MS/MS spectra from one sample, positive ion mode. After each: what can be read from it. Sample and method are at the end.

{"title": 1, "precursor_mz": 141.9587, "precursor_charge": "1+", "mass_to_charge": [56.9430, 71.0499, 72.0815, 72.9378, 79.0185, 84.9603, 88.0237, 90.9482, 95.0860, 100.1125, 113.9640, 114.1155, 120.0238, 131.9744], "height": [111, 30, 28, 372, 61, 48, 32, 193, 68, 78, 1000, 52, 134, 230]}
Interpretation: Likely inorganic or metal-containing ion. Estimated probability 0.80. It comes off at 152 s.

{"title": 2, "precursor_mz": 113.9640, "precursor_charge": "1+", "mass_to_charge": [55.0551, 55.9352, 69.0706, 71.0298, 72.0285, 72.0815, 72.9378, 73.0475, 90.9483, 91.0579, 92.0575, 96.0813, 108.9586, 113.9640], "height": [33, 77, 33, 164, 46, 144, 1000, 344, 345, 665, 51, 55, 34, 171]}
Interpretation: Reads as iron adduct ion (FeC2H4NO+). Estimated probability 0.97. It comes off at 153 s.

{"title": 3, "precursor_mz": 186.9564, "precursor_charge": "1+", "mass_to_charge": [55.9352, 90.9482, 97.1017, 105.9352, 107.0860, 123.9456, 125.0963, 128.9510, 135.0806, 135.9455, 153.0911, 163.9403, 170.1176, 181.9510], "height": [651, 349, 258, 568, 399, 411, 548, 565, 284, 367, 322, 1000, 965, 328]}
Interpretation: Likely inorganic or metal-containing ion. Estimated probability 0.80. It comes off at 153 s.

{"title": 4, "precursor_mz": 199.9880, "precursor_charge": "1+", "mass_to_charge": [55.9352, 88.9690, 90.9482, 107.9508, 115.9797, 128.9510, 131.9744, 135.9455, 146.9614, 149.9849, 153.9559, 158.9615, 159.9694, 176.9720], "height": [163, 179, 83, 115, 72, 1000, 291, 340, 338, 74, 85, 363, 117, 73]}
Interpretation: Likely inorganic or metal-containing ion. Estimated probability 0.80. It comes off at 153 s.

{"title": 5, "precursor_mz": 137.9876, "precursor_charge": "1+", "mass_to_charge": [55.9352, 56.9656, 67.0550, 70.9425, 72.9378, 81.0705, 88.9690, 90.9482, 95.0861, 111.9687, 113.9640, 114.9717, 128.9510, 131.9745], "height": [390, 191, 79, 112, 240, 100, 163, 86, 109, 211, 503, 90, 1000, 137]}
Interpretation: Likely inorganic or metal-containing ion. Estimated probability 0.80. It comes off at 153 s.

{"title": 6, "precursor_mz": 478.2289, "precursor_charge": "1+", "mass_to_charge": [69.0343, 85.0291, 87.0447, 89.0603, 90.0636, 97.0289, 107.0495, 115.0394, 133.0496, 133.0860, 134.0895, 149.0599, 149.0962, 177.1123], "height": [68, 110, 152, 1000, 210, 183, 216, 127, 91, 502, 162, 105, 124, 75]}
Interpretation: [M+NH4]+ of C21H32O11; probably CC(CCc1ccc(O)cc1)OC1OC(COC2OCC(O)(CO)C2O)C(O)C(O)C1O or a near isomer. Estimated probability 0.84. It comes off at 154 s.
Structure candidates for C21H32O11 [M+NH4]+, most likely first: CC(CCc1ccc(O)cc1)OC1OC(COC2OCC(O)(CO)C2O)C(O)C(O)C1O 0.21; not listed 0.79
Peak assignments: 177.1123 C8H17O4+; 149.0962 C10H13O+; 149.0599 C9H9O2+; 133.0860 C6H13O3+; 133.0496 C5H9O4+; 115.0394 C5H7O3+; 107.0495 C7H7O+; 97.0289 C5H5O2+; 89.0603 C4H9O2+; 87.0447 C4H7O2+; 85.0291 C4H5O2+; 69.0343 C4H5O+

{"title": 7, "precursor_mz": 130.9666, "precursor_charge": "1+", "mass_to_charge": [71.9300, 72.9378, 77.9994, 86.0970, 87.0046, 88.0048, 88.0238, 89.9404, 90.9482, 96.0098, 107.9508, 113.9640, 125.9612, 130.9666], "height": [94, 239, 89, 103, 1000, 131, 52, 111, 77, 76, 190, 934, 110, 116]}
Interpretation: Reads as iron adduct ion (FeC2H5NO2+). Estimated probability 0.97. It comes off at 154 s.

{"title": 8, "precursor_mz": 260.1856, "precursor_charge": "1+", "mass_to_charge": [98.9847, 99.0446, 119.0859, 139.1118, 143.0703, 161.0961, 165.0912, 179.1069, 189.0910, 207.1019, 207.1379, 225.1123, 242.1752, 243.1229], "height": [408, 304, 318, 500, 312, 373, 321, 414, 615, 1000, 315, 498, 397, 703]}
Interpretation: Tentative composition C13H26NO4+. Estimated probability 0.78. It comes off at 155 s.
Peak assignments: 242.1752 C13H24NO3+ (H2O lost); 207.1379 C13H19O2+ (2 H2O + NH3 lost); 179.1069 C11H15O2+ (C2H11NO2 lost); 165.0912 C10H13O2+ (C3H13NO2 lost); 161.0961 C11H13O+ (C2H13NO3 lost); 143.0703 C7H11O3+; 139.1118 C9H15O+; 119.0859 C9H11+; 99.0446 C5H7O2+

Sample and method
Source: Homo sapiens
MS platform: Q Exactive
Study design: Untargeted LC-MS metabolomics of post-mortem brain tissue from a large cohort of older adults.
Run details: material: brain tissue
Data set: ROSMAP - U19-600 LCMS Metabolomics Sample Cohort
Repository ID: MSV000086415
